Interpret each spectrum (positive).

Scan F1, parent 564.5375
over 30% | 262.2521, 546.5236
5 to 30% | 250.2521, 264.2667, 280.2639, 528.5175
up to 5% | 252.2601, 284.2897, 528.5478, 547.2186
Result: Tentatively the lipid Cer 36:2;O2 (C36H69NO3, [M+H]+). (p = 0.58). Eluted at 7.0 min.
Annotated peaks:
546.5236 C36H68NO2+ loss of H2O
280.2639 C18H34NO+
262.2521 C18H32N+
250.2521 C17H32N+

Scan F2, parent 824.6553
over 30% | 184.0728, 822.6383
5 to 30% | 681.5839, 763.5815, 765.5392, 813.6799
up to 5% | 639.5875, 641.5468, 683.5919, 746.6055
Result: Tentative composition C48H91NO7P+. This scan alone may not settle the call. Eluted at 7.6 min.

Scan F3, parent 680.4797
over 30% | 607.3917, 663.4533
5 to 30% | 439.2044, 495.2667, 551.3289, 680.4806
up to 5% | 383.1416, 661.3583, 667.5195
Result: Likely Tris(2,4-di-tert-butylphenyl)phosphate, CC(C)(C)c1ccc(OP(=O)(Oc2ccc(C(C)(C)C)cc2C(C)(C)C)Oc2ccc(C(C)(C)C)cc2C(C)(C)C)c(C(C)(C)C)c1 (C42H63O4P, [M+NH4]+). (p = 0.73). Eluted at 7.6 min.
Structure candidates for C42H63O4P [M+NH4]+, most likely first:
Tris(2,4-di-tert-butylphenyl)phosphate, CC(C)(C)c1ccc(OP(=O)(Oc2ccc(C(C)(C)C)cc2C(C)(C)C)Oc2ccc(C(C)(C)C)cc2C(C)(C)C)c(C(C)(C)C)c1: 73%
tris(3,5-ditert-butylphenyl) phosphate, CC(C)(C)c1cc(OP(=O)(Oc2cc(C(C)(C)C)cc(C(C)(C)C)c2)Oc2cc(C(C)(C)C)cc(C(C)(C)C)c2)cc(C(C)(C)C)c1: 4%
something else: 23%
Annotated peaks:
680.4806 C42H67NO4P+ precursor
663.4533 C42H64O4P+ loss of NH3
607.3917 C38H56O4P+ loss of C4H11N
551.3289 C34H48O4P+ loss of C8H19N
495.2667 C30H40O4P+ loss of C12H27N
439.2044 C26H32O4P+

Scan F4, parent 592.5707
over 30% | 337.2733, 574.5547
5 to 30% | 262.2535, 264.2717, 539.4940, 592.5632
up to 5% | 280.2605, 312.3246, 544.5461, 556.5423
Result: Tentative composition C38H74NO3+. This scan alone may not settle the call. (p = 0.65). Eluted at 7.6 min.
Annotated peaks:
592.5632 C38H74NO3+ precursor
574.5547 C38H72NO2+ loss of H2O
556.5423 C38H70NO+ loss of 2 H2O
544.5461 C37H70NO+ loss of CH4O2
337.2733 C21H37O3+
262.2535 C18H32N+

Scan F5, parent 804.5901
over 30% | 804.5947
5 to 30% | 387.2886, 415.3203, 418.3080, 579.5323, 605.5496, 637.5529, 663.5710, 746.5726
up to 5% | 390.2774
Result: Ion formula C47H83NO7P+; adduct and structure open. Class: Glycerophospholipids. (p = 0.97). Eluted at 7.3 min.
Annotated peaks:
804.5947 C47H83NO7P+ precursor
663.5710 C45H75O3+ loss of C2H8NO4P
605.5496 C39H73O4+ loss of C8H10NO3P
579.5323 C37H71O4+
415.3203 C27H43O3+
387.2886 C25H39O3+

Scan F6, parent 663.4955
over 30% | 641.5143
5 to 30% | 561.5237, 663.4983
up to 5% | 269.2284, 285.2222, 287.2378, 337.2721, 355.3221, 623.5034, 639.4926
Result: Ion formula C41H68NaO5+; adduct and structure open. Another ion of the same compound would help confirm this. Much of the strong signal is not assigned to this ion. Eluted at 7.2 min.

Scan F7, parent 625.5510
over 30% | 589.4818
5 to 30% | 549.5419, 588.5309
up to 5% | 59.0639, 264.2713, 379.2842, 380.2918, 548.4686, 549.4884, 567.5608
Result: Ion formula C37H73N2O5+; adduct and structure open. Another ion of the same compound would help confirm this. Much of the strong signal is not assigned to this ion. Eluted at 7.5 min.

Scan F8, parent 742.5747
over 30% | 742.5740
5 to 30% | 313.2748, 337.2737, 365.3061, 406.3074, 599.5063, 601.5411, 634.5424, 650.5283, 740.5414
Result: Likely the lipid PC O-34:3 (C42H80NO7P, [M+H]+). (p = 0.74). Eluted at 7.5 min.
Annotated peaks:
742.5740 C42H81NO7P+ precursor
650.5283 C39H73NO4P+ loss of C3H8O3
599.5063 C39H67O4+ loss of C3H14NO3P
406.3074 C21H45NO4P+
365.3061 C23H41O3+
337.2737 C21H37O3+
313.2748 C19H37O3+

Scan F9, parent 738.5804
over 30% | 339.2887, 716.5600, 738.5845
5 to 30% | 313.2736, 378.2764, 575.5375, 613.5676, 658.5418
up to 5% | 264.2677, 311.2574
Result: Tentative composition C43H81NO6P+. Eluted at 7.4 min.

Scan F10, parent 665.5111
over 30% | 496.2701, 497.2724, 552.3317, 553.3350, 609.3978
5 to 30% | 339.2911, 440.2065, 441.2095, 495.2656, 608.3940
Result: Ion formula C41H70NaO5+; adduct and structure open. Another ion of the same compound would help confirm this. Much of the strong signal is not assigned to this ion. Eluted at 7.6 min.

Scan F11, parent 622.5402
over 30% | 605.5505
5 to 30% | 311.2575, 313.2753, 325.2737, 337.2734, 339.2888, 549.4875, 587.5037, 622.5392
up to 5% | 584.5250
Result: Ion formula C38H72NO5+; adduct and structure open. Eluted at 7.4 min.

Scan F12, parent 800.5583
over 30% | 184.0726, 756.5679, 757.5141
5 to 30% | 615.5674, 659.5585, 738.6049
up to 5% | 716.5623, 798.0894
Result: Tentative composition C47H79NO7P+. Class: Glycerophospholipids. This scan alone may not settle the call. (p = 0.83). Eluted at 7.4 min.
Annotated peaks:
757.5141 C45H74O7P+ loss of C2H5N
756.5679 C46H79NO5P+ loss of CO2
615.5674 C41H75O3+ loss of C6H4NO4P
184.0726 C5H15NO4P+

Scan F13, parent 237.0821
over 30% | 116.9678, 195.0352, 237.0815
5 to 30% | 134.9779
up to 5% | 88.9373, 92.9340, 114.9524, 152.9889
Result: Reads as calcium adduct ion (CaC8H21O3S+). (p = 0.93). Eluted at 7.5 min.

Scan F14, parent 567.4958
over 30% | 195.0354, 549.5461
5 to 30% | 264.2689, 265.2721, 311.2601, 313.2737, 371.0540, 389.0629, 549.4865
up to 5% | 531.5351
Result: Tentative composition C35H67O5+. This scan alone may not settle the call. Much of the strong signal is not assigned to this ion. Eluted at 7.5 min.

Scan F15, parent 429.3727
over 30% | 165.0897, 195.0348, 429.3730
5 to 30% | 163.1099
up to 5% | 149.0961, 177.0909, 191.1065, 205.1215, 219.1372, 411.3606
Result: Ion formula C29H49O2+; adduct and structure open. This scan alone may not settle the call. Eluted at 7.1 min.

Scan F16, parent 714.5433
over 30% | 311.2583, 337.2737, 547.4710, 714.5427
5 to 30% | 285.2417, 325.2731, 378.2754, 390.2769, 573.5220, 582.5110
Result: Tentative composition C40H77NO7P+. Eluted at 7.0 min.
Annotated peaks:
714.5427 C40H77NO7P+ precursor
573.5220 C38H69O3+ loss of C2H8NO4P
547.4710 C35H63O4+ loss of C5H14NO3P
378.2754 C19H41NO4P+
337.2737 C21H37O3+
325.2731 C20H37O3+
311.2583 C19H35O3+
285.2417 C17H33O3+

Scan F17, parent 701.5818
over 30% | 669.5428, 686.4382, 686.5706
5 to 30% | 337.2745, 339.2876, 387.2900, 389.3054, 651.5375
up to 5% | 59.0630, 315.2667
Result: Ion formula C43H77N2O5+; adduct and structure open. Another ion of the same compound would help confirm this. Eluted at 7.6 min.

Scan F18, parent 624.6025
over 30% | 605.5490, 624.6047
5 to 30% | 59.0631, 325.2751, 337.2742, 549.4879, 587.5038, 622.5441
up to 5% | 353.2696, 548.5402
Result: Reads as inorganic or metal-containing ion. This scan alone may not settle the call. (p = 0.78). Eluted at 7.4 min.

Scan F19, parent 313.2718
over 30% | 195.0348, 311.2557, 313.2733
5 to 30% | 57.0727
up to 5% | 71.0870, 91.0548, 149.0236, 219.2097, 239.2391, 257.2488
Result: Tentative composition C19H37O3+. Eluted at 7.5 min.

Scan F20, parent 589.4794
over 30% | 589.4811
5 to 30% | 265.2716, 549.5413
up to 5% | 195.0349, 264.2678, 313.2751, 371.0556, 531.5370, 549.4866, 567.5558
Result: Ion formula C35H66NaO5+; adduct and structure open. Another ion of the same compound would help confirm this. Eluted at 7.5 min.

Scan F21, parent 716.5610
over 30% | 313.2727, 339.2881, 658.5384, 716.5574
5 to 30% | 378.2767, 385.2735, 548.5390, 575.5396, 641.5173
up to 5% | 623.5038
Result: Ion C40H79NO7P+, likely [M+H]+ of C40H78NO7P; structure open. Class: Glycerophospholipids. (p = 0.88). Eluted at 7.4 min.
Annotated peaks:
716.5574 C40H79NO7P+ precursor
575.5396 C38H71O3+ loss of C2H8NO4P
548.5390 C36H70NO2+ loss of C4H9O5P
378.2767 C19H41NO4P+
339.2881 C21H39O3+
313.2727 C19H37O3+

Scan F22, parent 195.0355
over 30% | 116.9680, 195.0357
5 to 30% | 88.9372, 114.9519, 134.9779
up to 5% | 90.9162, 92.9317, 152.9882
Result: Reads as inorganic or metal-containing ion. (p = 0.80). Eluted at 7.5 min.

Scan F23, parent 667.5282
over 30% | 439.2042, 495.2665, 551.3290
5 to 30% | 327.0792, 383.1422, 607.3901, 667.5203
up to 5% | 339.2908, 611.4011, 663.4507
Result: Tentative composition C43H71O5+. This scan alone may not settle the call. Much of the strong signal is not assigned to this ion. Eluted at 7.6 min.

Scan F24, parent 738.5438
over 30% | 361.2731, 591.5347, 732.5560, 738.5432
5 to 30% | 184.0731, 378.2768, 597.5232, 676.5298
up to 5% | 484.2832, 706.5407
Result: Tentative composition C42H77NO7P+. (p = 0.54). Eluted at 7.0 min.
Annotated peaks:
738.5432 C42H77NO7P+ precursor
597.5232 C40H69O3+ loss of C2H8NO4P
591.5347 C38H71O4+ loss of C4H6NO3P
484.2832 C25H43NO6P+
361.2731 C23H37O3+
184.0731 C5H15NO4P+

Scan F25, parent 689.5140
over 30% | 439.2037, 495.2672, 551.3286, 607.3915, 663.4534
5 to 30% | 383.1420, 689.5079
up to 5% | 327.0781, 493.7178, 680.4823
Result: Tentative composition C43H70NaO5+. Another ion of the same compound would help confirm this. Much of the strong signal is not assigned to this ion. Eluted at 7.6 min.

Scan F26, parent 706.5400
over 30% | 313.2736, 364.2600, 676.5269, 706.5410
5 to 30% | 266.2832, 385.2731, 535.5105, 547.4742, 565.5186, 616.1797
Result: Tentative composition C38H77NO8P+. Class: Glycerophospholipids. (p = 0.70). Eluted at 7.0 min.
Annotated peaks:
706.5410 C38H77NO8P+ precursor
676.5269 C37H75NO7P+ loss of CH2O
565.5186 C36H69O4+ loss of C2H8NO4P
547.4742 C35H63O4+ loss of C3H14NO4P
535.5105 C35H67O3+ loss of C3H10NO5P
364.2600 C18H39NO4P+
313.2736 C19H37O3+
266.2832 C18H36N+

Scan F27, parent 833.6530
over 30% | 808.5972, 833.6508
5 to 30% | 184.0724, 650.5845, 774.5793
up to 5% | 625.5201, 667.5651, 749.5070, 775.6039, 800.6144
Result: Tentative composition C47H91N2NaO6P+. Eluted at 7.4 min.

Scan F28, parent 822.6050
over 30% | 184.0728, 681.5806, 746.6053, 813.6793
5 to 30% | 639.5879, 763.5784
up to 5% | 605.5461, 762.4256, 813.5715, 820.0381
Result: Tentative composition C47H85NO8P+. This scan alone may not settle the call. Eluted at 7.6 min.

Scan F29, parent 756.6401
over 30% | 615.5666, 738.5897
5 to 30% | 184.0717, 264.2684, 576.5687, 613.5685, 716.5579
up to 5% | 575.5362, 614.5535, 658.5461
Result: Tentative composition C44H86NO8+. This scan alone may not settle the call. Eluted at 7.4 min.

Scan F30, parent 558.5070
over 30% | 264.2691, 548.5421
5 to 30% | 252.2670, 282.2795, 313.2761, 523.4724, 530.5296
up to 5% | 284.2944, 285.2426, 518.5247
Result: Tentative composition C33H68NO5+. This scan alone may not settle the call. (p = 0.71). Eluted at 7.4 min.
Annotated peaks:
523.4724 C33H63O4+ loss of H2O + NH3
285.2426 C17H33O3+
282.2795 C18H36NO+
264.2691 C18H34N+

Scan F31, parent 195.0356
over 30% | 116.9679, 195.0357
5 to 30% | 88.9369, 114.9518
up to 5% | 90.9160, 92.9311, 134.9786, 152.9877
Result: Reads as inorganic or metal-containing ion. (p = 0.80). Eluted at 7.1 min.

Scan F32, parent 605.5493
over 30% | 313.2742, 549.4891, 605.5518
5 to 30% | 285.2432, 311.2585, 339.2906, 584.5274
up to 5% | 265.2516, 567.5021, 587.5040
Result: Candidate ion formulas, none certain: C39H73O4+ (score 0.81, explains 76%). If right, neutral C39H72O4, [M+H]+. Under C39H73O4+: fragment formulas: 549.4891 C35H65O4+, 339.2906 C21H39O3+, 313.2742 C19H37O3+, 311.2585 C19H35O3+, 285.2432 C17H33O3+. Eluted at 7.4 min.

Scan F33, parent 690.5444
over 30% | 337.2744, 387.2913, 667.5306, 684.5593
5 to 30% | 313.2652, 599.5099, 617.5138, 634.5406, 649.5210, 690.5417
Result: Tentative composition C38H77NO7P+. Eluted at 7.3 min.

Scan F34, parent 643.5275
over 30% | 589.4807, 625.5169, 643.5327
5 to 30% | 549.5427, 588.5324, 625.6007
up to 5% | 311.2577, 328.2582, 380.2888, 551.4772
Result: Ion C41H71O5+, likely [M+H]+ of C41H70O5; structure open. This scan alone may not settle the call. (p = 0.72). Eluted at 7.5 min.
Annotated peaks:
643.5327 C41H71O5+ precursor
625.5169 C41H69O4+ loss of H2O
589.4807 C37H65O5+ loss of C4H6
311.2577 C19H35O3+

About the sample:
Species: Rattus norvegicus
Preparation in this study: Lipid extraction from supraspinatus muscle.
Sample: time: 30 days after surgery; setting: right shoulder; material: supraspinatus muscle; health: rotator cuff tear
Dataset: Metabolomics Workbench ST000666 - GNPS - Rat Rotator Cuff Lipidomics
Keywords: Metabolomics Workbench, ST000666, MS analysis
Accession: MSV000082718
